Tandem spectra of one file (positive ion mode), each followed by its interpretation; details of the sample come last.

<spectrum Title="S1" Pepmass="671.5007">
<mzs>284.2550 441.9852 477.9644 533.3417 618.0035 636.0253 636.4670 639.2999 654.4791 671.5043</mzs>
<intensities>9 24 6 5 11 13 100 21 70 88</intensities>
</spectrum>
Precursor loses NH3 to 654.4791, H2O + NH3 to 636.4670. Formula: undetermined. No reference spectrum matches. Observed at 1.0 min.

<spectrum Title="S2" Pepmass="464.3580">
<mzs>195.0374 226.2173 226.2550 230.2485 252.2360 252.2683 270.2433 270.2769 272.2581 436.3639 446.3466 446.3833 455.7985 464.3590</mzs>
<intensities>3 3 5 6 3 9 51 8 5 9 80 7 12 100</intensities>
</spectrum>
Precursor loses CO to 436.3639. Ranked ion formulas (unconfirmed): C24H50NO7+ (score 0.77, explains 60%). If right, neutral C24H49NO7, [M+H]+. Assuming C24H50NO7+: fragment formulas: 446.3466 C24H48NO6+, 436.3639 C23H50NO6+, 272.2581 C16H34NO2+, 270.2433 C16H32NO2+, 252.2683 C17H34N+, 230.2485 C14H32NO+, 226.2173 C14H28NO+. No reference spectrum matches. Observed at 1.0 min.

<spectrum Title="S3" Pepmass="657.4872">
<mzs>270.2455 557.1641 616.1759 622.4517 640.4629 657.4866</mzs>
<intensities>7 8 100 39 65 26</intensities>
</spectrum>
Precursor loses NH3 to 640.4629, H2O + NH3 to 622.4517. Formula: undetermined. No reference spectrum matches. Observed at 1.0 min.

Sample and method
Species: Homo sapiens
Run details: material: white subcutaneous adipose tissue; method: QTOF positive mode
Project: Metabolomics Workbench ST000662 - GNPS - Lipidomics of hormone-sensitive lipase variants
MassIVE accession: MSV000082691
